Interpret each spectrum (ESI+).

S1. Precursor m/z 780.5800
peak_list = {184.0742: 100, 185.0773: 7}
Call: Ion formula probably C43H84NNaO7P+. This ion alone may not settle the call. Retention time: 537 s.

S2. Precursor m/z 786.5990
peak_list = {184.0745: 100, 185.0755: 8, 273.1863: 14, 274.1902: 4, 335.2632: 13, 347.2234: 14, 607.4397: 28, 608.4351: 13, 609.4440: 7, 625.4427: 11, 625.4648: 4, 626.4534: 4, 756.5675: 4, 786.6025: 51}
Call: Ion C44H85NO8P+, likely [M]+ of C44H85NO8P; structure open. Retention time: 541 s.
Peak assignments: 786.6025 precursor; 347.2234 C21H31O4+; 273.1863 C18H25O2+

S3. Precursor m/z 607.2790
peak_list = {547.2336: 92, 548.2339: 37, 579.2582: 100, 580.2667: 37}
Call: Reads as siloxane background ion. A better scan would help confirm this. Retention time: 542 s.

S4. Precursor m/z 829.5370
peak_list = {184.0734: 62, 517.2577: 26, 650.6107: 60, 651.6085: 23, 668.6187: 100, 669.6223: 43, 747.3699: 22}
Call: Reads as siloxane background ion. A better scan would help confirm this. Retention time: 580 s.

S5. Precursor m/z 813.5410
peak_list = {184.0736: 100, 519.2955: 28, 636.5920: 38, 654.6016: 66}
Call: Reads as siloxane background ion. A better scan would help confirm this. Retention time: 604 s.

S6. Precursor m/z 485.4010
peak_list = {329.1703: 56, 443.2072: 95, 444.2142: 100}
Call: Reads as siloxane background ion. A better scan would help confirm this. Retention time: 646 s.

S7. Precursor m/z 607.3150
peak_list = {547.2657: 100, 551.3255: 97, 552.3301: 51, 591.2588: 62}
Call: Reads as siloxane background ion. A better scan would help confirm this. Retention time: 647 s.

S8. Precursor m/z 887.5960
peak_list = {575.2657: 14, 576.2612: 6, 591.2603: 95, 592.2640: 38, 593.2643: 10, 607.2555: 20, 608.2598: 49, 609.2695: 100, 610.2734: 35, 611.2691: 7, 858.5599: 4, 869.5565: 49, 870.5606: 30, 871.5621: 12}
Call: Reads as siloxane background ion. A better scan would help confirm this. Retention time: 673 s.

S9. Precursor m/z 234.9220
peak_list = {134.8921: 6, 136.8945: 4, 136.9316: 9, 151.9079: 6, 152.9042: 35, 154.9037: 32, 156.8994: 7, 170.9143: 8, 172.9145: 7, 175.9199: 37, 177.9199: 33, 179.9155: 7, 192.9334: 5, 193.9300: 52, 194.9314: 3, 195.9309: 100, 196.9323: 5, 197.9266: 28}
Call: Reads as inorganic or metal-containing ion. Retention time: 699 s.

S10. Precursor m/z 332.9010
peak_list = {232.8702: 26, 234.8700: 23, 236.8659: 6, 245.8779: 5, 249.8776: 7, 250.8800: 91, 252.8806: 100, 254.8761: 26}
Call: Reads as inorganic or metal-containing ion. Retention time: 700 s.

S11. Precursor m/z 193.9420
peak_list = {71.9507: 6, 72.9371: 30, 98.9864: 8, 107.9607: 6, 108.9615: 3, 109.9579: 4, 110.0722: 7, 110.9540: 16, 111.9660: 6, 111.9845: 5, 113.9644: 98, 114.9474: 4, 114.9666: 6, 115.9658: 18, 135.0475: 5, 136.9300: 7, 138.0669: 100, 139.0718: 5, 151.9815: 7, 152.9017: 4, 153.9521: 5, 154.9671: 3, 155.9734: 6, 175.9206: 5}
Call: Reads as inorganic or metal-containing ion. Retention time: 704 s.

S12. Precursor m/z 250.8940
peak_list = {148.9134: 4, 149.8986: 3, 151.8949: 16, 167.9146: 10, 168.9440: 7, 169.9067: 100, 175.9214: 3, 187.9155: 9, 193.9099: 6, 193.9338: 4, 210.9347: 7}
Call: Reads as inorganic or metal-containing ion. Retention time: 704 s.

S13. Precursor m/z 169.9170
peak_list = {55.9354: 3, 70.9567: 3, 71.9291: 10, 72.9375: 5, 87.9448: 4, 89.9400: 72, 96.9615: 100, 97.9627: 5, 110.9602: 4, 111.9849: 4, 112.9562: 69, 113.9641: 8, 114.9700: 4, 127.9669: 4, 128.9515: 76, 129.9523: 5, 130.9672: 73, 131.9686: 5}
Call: Reads as inorganic or metal-containing ion. Retention time: 715 s.

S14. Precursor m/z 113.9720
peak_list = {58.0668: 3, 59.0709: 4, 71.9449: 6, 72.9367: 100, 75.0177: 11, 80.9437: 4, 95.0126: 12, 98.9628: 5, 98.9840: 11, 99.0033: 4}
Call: Reads as inorganic or metal-containing ion. Retention time: 726 s.

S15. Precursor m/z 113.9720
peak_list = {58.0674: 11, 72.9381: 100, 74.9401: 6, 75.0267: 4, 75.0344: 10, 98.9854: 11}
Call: Reads as inorganic or metal-containing ion. Retention time: 762 s.

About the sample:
Source: Camellia sinensis
Material: green tea
Project: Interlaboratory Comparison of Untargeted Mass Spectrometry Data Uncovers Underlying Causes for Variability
Tags: natural products, green tea, comparison
